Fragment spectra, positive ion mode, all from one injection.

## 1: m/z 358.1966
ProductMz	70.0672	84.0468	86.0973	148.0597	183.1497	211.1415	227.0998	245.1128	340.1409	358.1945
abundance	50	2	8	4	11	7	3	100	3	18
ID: Peaks explained: 245.1128 C10H17N2O5+, 183.1497 C10H19N2O+. [M+H]+ of C16H27N3O6; a weak lead is Ile-Pro-Glu, CCC(C)C(N)C(=O)N1CCCC1C(=O)NC(CCC(=O)O)C(=O)O or something close to it. RT 126 s.
Structure candidates for C16H27N3O6 [M+H]+, most likely first: Ile-Pro-Glu, CCC(C)C(N)C(=O)N1CCCC1C(=O)NC(CCC(=O)O)C(=O)O (0.13); Leu-Pro-Glu, CC(C)CC(N)C(=O)N1CCCC1C(=O)NC(CCC(=O)O)C(=O)O (0.10); not listed (0.77)

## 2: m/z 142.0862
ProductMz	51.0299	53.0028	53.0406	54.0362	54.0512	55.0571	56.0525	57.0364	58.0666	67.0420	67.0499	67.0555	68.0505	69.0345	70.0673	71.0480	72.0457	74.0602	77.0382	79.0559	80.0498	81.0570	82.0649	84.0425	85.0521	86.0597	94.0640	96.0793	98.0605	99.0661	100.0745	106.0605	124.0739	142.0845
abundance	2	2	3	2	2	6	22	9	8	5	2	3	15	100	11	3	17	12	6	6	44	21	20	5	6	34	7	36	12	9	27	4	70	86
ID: Mass differences fit C2H4O2 to 82.0649. By mass alone: 99.0661 C3H7N4+, 86.0597 C4H8NO+, 82.0649 C5H8N+, 80.0498 C5H6N+, 74.0602 C3H8NO+, 72.0457 C3H6NO+, 69.0345 C4H5O+, 68.0505 C4H6N+. No confident formula. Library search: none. RT 127 s.

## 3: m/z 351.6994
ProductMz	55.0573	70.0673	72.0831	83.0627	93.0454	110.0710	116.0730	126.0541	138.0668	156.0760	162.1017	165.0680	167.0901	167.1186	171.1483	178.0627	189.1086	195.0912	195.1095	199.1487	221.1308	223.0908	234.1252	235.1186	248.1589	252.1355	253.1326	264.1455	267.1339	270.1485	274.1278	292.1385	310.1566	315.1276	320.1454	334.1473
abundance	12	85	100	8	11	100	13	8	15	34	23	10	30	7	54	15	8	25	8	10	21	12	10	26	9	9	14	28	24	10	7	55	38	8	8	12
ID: By mass alone: 110.0710 C5H8N3+. Commonly read as 110.0710 (histidine immonium), though other structures fit. No confident formula. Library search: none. RT 128 s.

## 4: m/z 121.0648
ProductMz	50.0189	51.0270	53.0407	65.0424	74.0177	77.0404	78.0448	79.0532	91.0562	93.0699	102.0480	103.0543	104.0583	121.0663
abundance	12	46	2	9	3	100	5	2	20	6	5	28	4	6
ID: Mass differences fit H2O to 103.0543. Ion formula C8H9O+; adduct and structure open. This ion alone may not settle the call. Some main peaks are unassigned, so the spectrum may be mixed. RT 126 s.

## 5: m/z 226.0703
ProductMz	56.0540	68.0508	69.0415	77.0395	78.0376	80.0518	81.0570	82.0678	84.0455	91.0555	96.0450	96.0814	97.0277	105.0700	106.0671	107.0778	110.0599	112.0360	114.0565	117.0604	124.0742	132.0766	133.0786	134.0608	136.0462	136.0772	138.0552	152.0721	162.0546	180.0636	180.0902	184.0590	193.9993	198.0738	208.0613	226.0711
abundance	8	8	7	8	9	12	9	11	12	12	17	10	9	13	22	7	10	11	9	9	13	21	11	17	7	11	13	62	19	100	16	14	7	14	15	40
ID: Mass differences fit H2O to 208.0613, CH2O2 + H2O to 162.0546. Best ion formula, uncertain: C10H12NO5+. RT 127 s.

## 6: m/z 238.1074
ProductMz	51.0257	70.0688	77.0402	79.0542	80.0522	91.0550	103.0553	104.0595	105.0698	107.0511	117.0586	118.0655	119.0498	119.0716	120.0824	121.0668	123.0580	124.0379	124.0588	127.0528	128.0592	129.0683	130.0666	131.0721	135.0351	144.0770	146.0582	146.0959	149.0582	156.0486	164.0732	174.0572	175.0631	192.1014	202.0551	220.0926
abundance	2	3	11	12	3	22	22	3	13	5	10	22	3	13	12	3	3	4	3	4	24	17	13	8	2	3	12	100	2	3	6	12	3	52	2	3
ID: Main product ions: 192.1014 C11H14NO2+, 146.0959 C10H12N+, 118.0655 C8H8N+. [M+H]+ of C12H15NO4; a weak lead is 1-carboxyethylphenylalanine, CC(NC(Cc1ccccc1)C(=O)O)C(=O)O or something close to it. RT 125 s.
Structure candidates for C12H15NO4 [M+H]+, most likely first: 1-carboxyethylphenylalanine, CC(NC(Cc1ccccc1)C(=O)O)C(=O)O (0.27); not listed (0.73)

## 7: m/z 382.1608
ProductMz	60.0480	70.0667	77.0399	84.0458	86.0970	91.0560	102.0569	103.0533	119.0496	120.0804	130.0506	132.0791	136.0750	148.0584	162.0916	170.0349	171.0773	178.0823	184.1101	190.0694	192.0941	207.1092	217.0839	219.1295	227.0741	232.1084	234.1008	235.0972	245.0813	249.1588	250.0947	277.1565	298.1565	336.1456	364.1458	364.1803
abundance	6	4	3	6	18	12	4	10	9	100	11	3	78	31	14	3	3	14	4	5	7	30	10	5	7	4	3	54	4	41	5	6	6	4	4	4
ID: [M+H]+ of C17H23N3O7; a weak lead is Phe-Ser-Glu, NC(Cc1ccccc1)C(=O)NC(CO)C(=O)NC(CCC(=O)O)C(=O)O or something close to it. RT 125 s.
Structure candidates for C17H23N3O7 [M+H]+, most likely first: Phe-Ser-Glu, NC(Cc1ccccc1)C(=O)NC(CO)C(=O)NC(CCC(=O)O)C(=O)O (0.21); not listed (0.79)

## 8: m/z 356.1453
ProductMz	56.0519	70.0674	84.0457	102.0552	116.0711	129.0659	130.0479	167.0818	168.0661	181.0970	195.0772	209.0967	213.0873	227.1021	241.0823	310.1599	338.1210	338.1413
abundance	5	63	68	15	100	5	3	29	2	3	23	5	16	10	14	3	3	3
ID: C15H22N3O7+; most likely C15H21N3O7 as [M+H]+. No structure assigned. RT 127 s.
Structure candidates, most likely first: Glu-Glu-Pro, NC(CCC(=O)O)C(=O)NC(CCC(=O)O)C(=O)N1CCCC1C(=O)O as [M+H-H2O]+ (0.18); O=C(O)CCC(NC(=O)C1CCC(=O)N1)C(=O)N1CCCC1C(=O)O as [M+H]+ (in silico) (0.13); not listed (0.69)

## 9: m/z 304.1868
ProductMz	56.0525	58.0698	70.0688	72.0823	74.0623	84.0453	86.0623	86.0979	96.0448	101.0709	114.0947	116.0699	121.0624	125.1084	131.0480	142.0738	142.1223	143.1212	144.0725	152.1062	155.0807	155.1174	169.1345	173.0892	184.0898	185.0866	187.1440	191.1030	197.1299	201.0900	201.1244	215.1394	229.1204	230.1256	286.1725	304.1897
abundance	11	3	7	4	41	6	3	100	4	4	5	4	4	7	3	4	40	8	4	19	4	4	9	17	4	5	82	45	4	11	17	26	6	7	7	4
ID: C13H26N3O5+; most likely C13H25N3O5 as [M+H]+. No structure assigned. RT 127 s.
Structure candidates for C13H25N3O5 [M+H]+, most likely first: Ile-Thr-Ala, CCC(C)C(N)C(=O)NC(C(=O)NC(C)C(=O)O)C(C)O (0.45); Leu-Thr-Ala, CC(C)CC(N)C(=O)NC(C(=O)NC(C)C(=O)O)C(C)O (0.06); not listed (0.49)

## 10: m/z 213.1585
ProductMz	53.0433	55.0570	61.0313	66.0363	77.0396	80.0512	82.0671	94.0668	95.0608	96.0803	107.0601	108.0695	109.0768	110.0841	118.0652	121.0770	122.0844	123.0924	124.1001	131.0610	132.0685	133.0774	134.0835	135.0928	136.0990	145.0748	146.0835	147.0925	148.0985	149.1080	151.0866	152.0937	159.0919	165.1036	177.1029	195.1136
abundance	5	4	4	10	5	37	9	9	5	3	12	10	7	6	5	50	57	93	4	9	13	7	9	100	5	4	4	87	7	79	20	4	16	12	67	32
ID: C11H21N2O2+; most likely C11H20N2O2 as [M+H]+. No structure assigned. RT 128 s.

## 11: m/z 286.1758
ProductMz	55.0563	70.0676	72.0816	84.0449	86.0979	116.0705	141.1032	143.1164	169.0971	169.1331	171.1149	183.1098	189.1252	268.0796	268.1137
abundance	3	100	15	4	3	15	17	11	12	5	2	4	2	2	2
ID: Ion formula C13H24N3O4+; adduct and structure open. This ion alone may not settle the call. Some main peaks are unassigned, so the spectrum may be mixed. RT 125 s.

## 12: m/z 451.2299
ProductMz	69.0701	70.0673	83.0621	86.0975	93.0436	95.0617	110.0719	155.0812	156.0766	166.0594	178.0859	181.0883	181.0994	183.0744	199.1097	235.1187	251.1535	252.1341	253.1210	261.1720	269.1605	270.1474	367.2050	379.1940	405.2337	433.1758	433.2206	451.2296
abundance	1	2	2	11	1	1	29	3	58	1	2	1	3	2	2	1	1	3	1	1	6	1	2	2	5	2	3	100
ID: Peaks explained: 433.2206 C20H29N6O5+, 269.1605 C12H21N4O3+, 156.0766 C6H10N3O2+, 155.0812 C7H11N2O2+, 110.0719 C5H8N3+, 86.0975 C5H12N+. Best ion formula, uncertain: C20H31N6O6+. RT 129 s.

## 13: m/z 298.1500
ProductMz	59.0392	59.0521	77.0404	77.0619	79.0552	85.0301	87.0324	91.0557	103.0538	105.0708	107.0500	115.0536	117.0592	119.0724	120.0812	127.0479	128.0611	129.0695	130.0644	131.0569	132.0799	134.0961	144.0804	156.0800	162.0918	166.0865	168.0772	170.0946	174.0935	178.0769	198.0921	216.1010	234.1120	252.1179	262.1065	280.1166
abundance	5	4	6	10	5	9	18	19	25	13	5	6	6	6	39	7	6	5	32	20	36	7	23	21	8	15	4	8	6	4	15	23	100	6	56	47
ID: Best ion formula, uncertain: C11H24NO8+. This spectrum alone may not be enough to confirm it. RT 126 s.

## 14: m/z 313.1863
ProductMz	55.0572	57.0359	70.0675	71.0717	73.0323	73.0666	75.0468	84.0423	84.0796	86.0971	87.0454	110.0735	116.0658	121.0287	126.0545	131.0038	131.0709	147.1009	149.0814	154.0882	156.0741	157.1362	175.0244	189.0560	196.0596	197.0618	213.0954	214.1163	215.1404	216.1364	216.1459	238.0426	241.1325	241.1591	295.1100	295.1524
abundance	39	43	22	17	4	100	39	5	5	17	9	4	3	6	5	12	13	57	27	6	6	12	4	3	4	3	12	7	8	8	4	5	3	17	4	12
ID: By mass alone: 87.0454 C4H7O2+, 86.0971 C5H12N+. Commonly read as 86.0971 (leucine or isoleucine immonium), though other structures fit. No confident formula. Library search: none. RT 129 s.

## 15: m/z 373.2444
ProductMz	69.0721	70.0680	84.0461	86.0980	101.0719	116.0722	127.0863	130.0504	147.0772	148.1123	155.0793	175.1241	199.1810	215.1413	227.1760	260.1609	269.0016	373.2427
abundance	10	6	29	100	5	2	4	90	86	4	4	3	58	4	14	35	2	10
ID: Fragment formulas: 199.1810 C11H23N2O+, 147.0772 C5H11N2O3+, 130.0504 C5H8NO3+. Ion formula C17H33N4O5+; adduct and structure open. Class: Polypeptides. RT 128 s.

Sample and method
Source given for the study: vinegar
Mass spectrometer: Agilent 5977B,  TripleTOF5600
Material: commercial vinegar
Title: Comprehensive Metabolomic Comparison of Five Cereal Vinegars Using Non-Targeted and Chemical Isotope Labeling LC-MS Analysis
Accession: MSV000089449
